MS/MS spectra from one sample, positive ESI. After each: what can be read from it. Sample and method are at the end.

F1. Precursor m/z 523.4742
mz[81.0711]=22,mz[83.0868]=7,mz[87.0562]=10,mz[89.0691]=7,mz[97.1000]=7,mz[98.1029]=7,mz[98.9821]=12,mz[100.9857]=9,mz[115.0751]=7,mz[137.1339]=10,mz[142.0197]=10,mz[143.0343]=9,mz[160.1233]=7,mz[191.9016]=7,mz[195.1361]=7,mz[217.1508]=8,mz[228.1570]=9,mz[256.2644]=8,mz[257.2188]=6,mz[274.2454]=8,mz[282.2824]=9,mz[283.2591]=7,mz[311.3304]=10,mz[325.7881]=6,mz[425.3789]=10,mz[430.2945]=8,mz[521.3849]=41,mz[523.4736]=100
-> Fragments with one fitting formula: 137.1339 C10H17+, 87.0562 C3H7N2O+, 83.0868 C6H11+, 81.0711 C6H9+. Retention time: 529 s.

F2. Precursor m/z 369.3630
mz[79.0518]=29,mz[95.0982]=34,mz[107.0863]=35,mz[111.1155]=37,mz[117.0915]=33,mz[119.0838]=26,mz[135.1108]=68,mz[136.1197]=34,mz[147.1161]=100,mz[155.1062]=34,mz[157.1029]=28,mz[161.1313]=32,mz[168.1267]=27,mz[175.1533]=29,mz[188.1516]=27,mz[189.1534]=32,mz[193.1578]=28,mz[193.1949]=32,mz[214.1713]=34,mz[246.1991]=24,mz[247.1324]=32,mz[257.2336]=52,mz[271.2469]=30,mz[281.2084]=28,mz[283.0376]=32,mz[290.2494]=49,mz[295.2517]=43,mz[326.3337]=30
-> Fragments with one fitting formula: 107.0863 C8H11+. Retention time: 422 s.

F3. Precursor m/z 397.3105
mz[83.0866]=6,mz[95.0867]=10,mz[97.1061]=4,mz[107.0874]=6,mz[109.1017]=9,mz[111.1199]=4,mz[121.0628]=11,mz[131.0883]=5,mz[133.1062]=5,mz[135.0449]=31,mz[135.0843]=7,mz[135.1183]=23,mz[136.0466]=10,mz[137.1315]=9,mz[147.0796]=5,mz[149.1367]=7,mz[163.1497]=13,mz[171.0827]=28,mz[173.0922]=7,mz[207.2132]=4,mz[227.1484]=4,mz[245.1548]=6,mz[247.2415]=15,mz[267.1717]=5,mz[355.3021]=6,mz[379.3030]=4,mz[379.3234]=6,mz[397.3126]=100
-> Ion formula C27H41O2+; adduct and structure open. Retention time: 491 s.

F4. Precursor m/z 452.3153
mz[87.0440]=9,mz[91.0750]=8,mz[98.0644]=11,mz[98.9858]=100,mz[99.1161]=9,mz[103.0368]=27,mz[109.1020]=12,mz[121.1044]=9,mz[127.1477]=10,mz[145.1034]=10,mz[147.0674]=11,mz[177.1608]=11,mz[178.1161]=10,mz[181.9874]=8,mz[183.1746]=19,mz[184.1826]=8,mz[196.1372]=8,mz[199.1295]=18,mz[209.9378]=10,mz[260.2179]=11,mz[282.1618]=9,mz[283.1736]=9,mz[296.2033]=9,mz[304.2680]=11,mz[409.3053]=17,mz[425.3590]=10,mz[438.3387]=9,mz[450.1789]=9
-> Best ion formula, uncertain: C29H42NO3+. This scan alone may not settle the call. Some main peaks are unassigned, so the spectrum may be mixed. Retention time: 443 s.

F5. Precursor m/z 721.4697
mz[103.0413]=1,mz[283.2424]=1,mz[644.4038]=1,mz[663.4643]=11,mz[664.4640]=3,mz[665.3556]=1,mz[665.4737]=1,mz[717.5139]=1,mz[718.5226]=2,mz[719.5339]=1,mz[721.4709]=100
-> Ion formula C35H70NaO13+; adduct and structure open. This ion alone may not settle the call. Retention time: 410 s.

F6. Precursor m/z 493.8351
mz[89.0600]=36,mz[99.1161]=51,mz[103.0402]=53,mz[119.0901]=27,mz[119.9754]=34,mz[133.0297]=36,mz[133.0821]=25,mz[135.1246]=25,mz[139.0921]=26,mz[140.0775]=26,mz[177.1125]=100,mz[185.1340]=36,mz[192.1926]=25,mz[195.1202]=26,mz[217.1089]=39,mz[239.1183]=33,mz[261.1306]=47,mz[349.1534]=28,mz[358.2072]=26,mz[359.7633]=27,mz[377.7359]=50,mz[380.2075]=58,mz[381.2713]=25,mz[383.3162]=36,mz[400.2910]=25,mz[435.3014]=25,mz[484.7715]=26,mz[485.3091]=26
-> Fragments with one fitting formula: 103.0402 C4H7O3+, 89.0600 C4H9O2+. Retention time: 442 s.

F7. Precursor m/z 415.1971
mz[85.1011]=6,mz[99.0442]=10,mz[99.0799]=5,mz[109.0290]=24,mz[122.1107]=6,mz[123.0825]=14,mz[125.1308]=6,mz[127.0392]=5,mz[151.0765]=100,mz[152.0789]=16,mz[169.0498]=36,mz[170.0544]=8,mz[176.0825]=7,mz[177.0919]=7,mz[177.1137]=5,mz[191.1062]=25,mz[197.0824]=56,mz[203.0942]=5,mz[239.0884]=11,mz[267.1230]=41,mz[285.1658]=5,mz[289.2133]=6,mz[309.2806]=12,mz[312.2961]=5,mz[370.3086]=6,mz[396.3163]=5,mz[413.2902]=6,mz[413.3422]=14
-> Fragments with one fitting formula: 109.0290 C6H5O2+, 85.1011 C6H13+. Retention time: 468 s.

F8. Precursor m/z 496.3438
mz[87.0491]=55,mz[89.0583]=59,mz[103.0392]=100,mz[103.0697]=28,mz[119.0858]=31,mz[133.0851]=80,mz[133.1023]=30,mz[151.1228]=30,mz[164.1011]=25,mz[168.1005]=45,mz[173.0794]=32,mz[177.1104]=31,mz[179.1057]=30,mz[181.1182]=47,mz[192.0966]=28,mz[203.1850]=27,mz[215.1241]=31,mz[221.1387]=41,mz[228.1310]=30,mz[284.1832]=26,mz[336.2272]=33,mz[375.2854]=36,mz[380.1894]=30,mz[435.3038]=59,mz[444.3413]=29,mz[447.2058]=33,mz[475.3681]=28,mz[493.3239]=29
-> Fragments with one fitting formula: 133.1023 C10H13+, 119.0858 C9H11+, 103.0392 C4H7O3+. Retention time: 440 s.

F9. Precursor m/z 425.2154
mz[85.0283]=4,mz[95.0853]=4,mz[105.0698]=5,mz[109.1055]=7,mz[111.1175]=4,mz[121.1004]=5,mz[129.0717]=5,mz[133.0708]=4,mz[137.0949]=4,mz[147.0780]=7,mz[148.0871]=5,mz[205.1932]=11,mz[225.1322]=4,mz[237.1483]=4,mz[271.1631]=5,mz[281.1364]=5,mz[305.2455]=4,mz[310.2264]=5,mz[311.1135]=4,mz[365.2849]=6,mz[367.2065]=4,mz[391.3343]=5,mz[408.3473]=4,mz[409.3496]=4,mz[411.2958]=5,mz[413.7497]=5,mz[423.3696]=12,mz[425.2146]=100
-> Best ion formula, uncertain: C20H34NaO8+. Retention time: 405 s.

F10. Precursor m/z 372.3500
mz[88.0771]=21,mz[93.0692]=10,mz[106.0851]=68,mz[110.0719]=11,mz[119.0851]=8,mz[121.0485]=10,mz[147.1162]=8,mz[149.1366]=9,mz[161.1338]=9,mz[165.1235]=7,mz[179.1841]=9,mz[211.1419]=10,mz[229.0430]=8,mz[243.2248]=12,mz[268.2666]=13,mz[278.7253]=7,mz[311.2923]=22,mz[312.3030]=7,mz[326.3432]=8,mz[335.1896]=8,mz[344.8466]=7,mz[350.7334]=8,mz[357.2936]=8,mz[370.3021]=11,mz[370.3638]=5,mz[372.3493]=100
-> Ion formula C22H46NO3+; adduct and structure open. This scan alone may not settle the call. Retention time: 435 s.

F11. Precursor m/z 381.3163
mz[87.0457]=7,mz[95.0869]=4 C7H11+,mz[97.0656]=4 C6H9O+,mz[98.9820]=4,mz[109.1057]=5,mz[121.0661]=7 C8H9O+,mz[131.0857]=3 C10H11+,mz[135.1200]=7,mz[136.0798]=4,mz[137.1335]=8 C10H17+,mz[145.0658]=4 C10H9O+,mz[147.0812]=32 C10H11O+,mz[155.0583]=4,mz[159.1752]=4 C10H23O+,mz[166.1727]=7,mz[173.0954]=14,mz[174.0997]=3,mz[201.1332]=7,mz[203.1387]=5,mz[219.2190]=3,mz[241.1617]=3,mz[247.2444]=6 C18H31+,mz[289.2539]=3 C20H33O+ (C7H8 lost),mz[338.3087]=4,mz[340.3528]=7,mz[362.3235]=3,mz[379.3209]=8,mz[381.3170]=100 precursor
-> Best ion formula, uncertain: C27H41O+. This spectrum alone may not be enough to confirm it. Confidence 0.68. Retention time: 536 s.
Candidates, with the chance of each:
  Secalciferol, C=C1CCC(O)CC1=CC=C1CCCC2(C)C1CCC2C(C)CCC(O)C(C)(C)O as [M+H-2H2O]+ 0.13
  CC1=C(CCC(C)CO)OC2CC3C4CCC5CC(O)CCC5(C)C4CCC3(C)C12 as [M+H-2H2O]+ 0.06
  C=C(C)CC=CC(C)C1CCC2C3=CC=C4CC(O)CCC4(C)C3CCC21C as [M+H]+ 0.04
  CC(C=CC1CC1C)C1CCC2C3=CC=C4CC(O)CCC4(C)C3CCC21C as [M+H]+ 0.03
  something else 0.74

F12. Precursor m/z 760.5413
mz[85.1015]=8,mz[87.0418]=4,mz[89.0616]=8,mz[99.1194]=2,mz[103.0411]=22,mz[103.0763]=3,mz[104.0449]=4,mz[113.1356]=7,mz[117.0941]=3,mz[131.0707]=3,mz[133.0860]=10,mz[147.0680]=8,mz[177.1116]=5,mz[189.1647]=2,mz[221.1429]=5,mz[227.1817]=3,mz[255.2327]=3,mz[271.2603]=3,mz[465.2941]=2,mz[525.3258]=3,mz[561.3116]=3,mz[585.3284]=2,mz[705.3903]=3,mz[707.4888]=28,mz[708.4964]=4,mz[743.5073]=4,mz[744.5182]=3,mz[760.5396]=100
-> Fragments with one fitting formula: 103.0763 C5H11O2+, 85.1015 C6H13+. Retention time: 411 s.

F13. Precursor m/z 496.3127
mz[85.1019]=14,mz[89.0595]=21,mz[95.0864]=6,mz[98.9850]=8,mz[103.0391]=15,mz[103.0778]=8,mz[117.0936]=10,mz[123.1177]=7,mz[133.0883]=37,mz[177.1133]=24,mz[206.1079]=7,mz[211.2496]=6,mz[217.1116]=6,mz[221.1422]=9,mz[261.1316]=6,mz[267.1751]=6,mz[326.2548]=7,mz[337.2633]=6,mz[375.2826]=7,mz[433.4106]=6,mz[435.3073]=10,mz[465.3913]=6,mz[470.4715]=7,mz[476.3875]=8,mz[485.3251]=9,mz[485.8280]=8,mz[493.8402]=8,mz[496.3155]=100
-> Fragments with one fitting formula: 123.1177 C9H15+, 103.0391 C4H7O3+, 95.0864 C7H11+, 89.0595 C4H9O2+, 85.1019 C6H13+. Retention time: 441 s.

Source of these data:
Species: Homo sapiens
MS platform: maXis impact HD
Sample: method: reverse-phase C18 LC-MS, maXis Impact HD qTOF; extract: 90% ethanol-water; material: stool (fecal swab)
Project: American Gut Phase 1 - Metabolomics
MassIVE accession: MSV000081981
